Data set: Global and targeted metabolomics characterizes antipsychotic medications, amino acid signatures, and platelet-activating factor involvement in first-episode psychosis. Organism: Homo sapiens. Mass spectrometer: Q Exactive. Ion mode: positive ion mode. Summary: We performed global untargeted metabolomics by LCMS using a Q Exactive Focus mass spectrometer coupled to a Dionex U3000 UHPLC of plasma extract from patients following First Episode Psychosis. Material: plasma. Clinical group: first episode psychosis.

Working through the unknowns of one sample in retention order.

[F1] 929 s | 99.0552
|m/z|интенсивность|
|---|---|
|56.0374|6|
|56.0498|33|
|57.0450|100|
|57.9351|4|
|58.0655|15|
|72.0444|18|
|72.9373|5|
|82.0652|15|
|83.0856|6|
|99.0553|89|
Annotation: Likely formula C4H6N2O ([M+H]+, ion C4H7N2O+). (p = 0.90).
Fragment ions: 56.0498 C3H6N+ loss of HNCO; 57.0450 C2H5N2+ loss of C2H2O; 72.0444 C3H6NO+ loss of HCN; 99.0553 C4H7N2O+ (precursor)
Chance of each structure: N-cyano-N-methylacetamide, CC(=O)N(C)C#N as [M+H]+: 6%; CC(=O)NNC(C)=O as [M+H-H2O]+: 6%; not listed: 88%

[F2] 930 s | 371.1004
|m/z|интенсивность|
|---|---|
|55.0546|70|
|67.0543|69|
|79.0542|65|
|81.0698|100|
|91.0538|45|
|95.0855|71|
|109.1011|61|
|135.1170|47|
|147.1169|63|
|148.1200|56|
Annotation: By mass alone: 147.1169 C11H15+, 135.1170 C10H15+, 109.1011 C8H13+, 95.0855 C7H11+, 91.0538 C7H7+, 81.0698 C6H9+, 79.0542 C6H7+, 67.0543 C5H7+, 55.0546 C4H7+.

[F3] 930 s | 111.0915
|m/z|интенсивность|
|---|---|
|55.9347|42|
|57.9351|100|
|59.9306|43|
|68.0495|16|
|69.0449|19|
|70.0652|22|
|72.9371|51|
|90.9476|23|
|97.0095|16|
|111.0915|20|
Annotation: Likely inorganic or metal-containing ion. (p = 0.80)

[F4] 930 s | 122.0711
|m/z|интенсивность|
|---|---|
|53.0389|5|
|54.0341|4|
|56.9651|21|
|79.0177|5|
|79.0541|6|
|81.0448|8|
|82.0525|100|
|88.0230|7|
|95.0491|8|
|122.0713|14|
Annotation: Likely formula C6H7N3 ([M+H]+, ion C6H8N3+). (p = 0.74).
Fragment ions: 53.0389 C4H5+ loss of C2H3N3; 54.0341 C3H4N+ loss of C3H4N2; 81.0448 C4H5N2+ loss of C2H3N; 122.0713 C6H8N3+ (precursor)
